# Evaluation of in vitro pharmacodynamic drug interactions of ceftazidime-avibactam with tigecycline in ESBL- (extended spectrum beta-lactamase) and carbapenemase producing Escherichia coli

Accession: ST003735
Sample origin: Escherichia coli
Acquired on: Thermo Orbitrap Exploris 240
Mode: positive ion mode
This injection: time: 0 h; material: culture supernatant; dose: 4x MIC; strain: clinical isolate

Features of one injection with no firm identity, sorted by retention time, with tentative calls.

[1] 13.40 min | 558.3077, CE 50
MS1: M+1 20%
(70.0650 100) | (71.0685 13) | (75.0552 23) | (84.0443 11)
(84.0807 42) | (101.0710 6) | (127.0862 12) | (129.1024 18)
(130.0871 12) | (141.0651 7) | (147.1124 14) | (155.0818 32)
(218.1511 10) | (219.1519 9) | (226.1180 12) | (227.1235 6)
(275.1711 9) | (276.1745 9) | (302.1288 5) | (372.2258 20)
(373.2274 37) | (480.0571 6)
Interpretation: Ion C23H41N8O8+, likely [M+H]+ of C23H40N8O8; structure open. What was isolated is the M+1 isotope of that ion.

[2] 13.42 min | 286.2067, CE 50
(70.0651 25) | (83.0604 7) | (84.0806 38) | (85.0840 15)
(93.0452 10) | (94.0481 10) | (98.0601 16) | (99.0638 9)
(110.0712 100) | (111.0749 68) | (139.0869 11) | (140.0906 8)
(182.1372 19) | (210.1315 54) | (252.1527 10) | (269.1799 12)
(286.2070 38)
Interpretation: Mass differences fit NH3 to 269.1799. Fragments with one fitting formula: 110.0712 C5H8N3+, 84.0806 C5H10N+, 83.0604 C4H7N2+, 70.0651 C4H8N+. Possible markers: 110.0712 (histidine immonium), 84.0806 (lysine or pipecolate immonium), 70.0651 (proline immonium). No confident formula. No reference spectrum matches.

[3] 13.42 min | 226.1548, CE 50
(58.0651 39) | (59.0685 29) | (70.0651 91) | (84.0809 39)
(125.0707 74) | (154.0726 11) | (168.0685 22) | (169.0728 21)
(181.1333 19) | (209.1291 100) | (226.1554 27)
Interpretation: Mass differences fit NH3 to 209.1291, CH3NO to 181.1333. Peaks explained: 209.1291 C11H17N2O2+, 125.0707 C6H9N2O+, 70.0651 C4H8N+. Ion C11H20N3O2+, likely [M+H]+ of C11H19N3O2; structure open.
Candidates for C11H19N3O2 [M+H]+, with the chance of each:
  0.30 NCCCCC1NC(=O)C2CCCN2C1=O
  0.70 other

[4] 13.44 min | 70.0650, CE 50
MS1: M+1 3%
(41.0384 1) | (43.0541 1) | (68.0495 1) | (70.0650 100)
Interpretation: Mass differences fit HCN to 43.0541. Fragments: 43.0541 C3H7+, 41.0384 C3H5+. The ion is C4H8N+.

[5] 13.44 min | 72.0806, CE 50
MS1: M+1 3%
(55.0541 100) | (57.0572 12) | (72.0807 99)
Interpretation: Mass differences fit NH3 to 55.0541. The ion is C4H10N+. May be an in-source fragment.

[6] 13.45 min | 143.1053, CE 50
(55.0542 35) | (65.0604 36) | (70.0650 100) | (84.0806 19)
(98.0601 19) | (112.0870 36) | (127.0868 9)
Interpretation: Fragments with one fitting formula: 127.0868 C6H11N2O+, 112.0870 C5H10N3+, 98.0601 C5H8NO+, 84.0806 C5H10N+, 70.0650 C4H8N+, 55.0542 C4H7+. Possible markers: 84.0806 (lysine or pipecolate immonium), 70.0650 (proline immonium). No confident formula. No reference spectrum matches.

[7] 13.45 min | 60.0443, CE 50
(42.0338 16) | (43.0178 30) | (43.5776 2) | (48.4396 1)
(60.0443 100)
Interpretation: Mass differences fit NH3 to 43.0178, H2O to 42.0338. The ion is C2H6NO+. May be an in-source fragment.

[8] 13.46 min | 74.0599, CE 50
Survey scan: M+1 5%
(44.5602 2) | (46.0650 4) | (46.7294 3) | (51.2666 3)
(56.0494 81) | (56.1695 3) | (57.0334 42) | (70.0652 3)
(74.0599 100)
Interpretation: Mass differences fit NH3 to 57.0334, H2O to 56.0494. The ion is C3H8NO+. May be an in-source fragment.

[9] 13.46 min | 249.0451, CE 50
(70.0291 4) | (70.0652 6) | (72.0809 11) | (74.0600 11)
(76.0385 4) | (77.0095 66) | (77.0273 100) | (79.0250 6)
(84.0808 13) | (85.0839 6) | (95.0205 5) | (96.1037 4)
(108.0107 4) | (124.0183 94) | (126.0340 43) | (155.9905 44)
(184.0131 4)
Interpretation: No confident formula. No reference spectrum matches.

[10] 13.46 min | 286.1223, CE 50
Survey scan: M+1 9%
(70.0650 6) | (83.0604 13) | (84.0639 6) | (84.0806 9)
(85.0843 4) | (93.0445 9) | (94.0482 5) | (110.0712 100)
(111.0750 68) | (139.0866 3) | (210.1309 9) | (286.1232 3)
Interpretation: Ion C11H17N4O5+, likely [M+H]+ of C11H16N4O5; structure open. What was isolated is the M+1 isotope of that ion.

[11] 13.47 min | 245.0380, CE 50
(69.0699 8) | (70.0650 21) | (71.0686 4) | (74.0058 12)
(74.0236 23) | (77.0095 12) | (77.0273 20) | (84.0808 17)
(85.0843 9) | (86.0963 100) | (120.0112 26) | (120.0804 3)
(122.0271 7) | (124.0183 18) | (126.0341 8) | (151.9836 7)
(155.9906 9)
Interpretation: Fragments with one fitting formula: 74.0236 C2H4NO2+. No confident formula. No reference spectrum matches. The spectrum may be mixed.

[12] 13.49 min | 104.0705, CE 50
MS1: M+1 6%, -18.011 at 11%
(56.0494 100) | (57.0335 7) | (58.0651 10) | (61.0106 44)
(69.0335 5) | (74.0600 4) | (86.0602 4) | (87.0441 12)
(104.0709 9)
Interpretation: Mass differences fit NH3 to 87.0441, CH2O2 to 58.0651. Main product ions: 87.0441 C4H7O2+, 58.0651 C3H8N+, 56.0494 C3H6N+. Ion C4H10NO2+, likely [M+H]+ of C4H9NO2; structure open.
Candidates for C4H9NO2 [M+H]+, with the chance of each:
  0.11 (3-aminooxetan-3-yl)methanol, NC1(CO)COC1
  0.89 other

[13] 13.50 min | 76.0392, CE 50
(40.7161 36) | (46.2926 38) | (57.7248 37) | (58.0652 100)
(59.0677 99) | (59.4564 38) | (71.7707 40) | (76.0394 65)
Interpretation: Ion formula probably C2H6NO2+. Much of the strong signal is not assigned to this ion.

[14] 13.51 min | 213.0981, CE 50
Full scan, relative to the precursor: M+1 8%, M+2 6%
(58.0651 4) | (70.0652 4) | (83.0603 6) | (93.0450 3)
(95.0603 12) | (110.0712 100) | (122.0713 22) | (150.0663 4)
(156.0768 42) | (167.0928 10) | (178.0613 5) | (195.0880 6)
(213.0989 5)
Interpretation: Assigned ions: 167.0928 C7H11N4O+, 156.0768 C6H10N3O2+, 122.0713 C6H8N3+, 110.0712 C5H8N3+, 95.0603 C5H7N2+, 83.0603 C4H7N2+. Likely Gly-his, NCC(=O)NC(Cc1cnc[nH]1)C(=O)O or a close isomer (C8H12N4O3, [M+H]+). Class: Carboxylic acids and derivatives.
Candidates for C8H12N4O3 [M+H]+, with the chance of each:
  0.76 Gly-his, NCC(=O)NC(Cc1cnc[nH]1)C(=O)O
  0.24 other

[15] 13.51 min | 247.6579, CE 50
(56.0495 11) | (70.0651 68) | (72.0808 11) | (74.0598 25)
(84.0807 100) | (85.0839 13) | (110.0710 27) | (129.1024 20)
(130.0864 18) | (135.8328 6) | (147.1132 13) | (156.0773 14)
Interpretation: No confident formula. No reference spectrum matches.

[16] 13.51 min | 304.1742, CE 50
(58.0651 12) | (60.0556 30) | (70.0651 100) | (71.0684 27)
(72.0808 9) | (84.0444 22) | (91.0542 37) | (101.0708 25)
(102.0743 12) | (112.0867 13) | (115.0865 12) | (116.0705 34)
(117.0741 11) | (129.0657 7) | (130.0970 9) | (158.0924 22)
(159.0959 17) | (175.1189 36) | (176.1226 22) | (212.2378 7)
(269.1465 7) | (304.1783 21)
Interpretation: Fragments with one fitting formula: 158.0924 C6H12N3O2+, 116.0705 C5H10NO2+, 112.0867 C5H10N3+, 101.0708 C4H9N2O+, 91.0542 C7H7+, 84.0444 C4H6NO+, 70.0651 C4H8N+, 58.0651 C3H8N+. Possible markers: 91.0542 (benzyl or tropylium), 84.0444 (glutamate or glutamine fragment), 70.0651 (proline immonium). No confident formula. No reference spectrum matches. The spectrum may be mixed.

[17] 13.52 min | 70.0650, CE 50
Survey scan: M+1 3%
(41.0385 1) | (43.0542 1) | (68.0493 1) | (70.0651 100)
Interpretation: Mass differences fit HCN to 43.0542. Peaks explained: 43.0542 C3H7+, 41.0385 C3H5+. The ion is C4H8N+.

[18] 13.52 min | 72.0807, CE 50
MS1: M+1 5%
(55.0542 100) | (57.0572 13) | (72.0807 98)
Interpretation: Mass differences fit NH3 to 55.0542. The ion is C4H10N+. May be an in-source fragment.

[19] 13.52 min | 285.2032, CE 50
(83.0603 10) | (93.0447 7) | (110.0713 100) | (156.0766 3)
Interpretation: Fragments with one fitting formula: 110.0713 C5H8N3+, 93.0447 C5H5N2+, 83.0603 C4H7N2+. Possible markers: 110.0713 (histidine immonium). Candidate ion formulas, none certain: C12H25N6O2+ (76% of fragment height). The first would be C12H24N6O2 as [M+H]+. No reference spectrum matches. The spectrum may be mixed.

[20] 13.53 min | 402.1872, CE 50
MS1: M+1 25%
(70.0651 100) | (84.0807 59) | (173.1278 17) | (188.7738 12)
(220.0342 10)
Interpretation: Fragments with one fitting formula: 84.0807 C5H10N+, 70.0651 C4H8N+. Possible markers: 84.0807 (lysine or pipecolate immonium), 70.0651 (proline immonium). No confident formula. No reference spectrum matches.

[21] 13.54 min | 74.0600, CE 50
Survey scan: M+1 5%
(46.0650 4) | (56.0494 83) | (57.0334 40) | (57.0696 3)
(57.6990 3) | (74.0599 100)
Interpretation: Mass differences fit NH3 to 57.0334, H2O to 56.0494. Assigned ions: 57.0334 C3H5O+, 56.0494 C3H6N+. The ion is C3H8NO+. May be an in-source fragment.

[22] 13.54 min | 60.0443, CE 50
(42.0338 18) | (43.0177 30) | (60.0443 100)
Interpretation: Mass differences fit NH3 to 43.0177, H2O to 42.0338. Fragments: 43.0177 C2H3O+, 42.0338 C2H4N+. The ion is C2H6NO+. May be an in-source fragment.
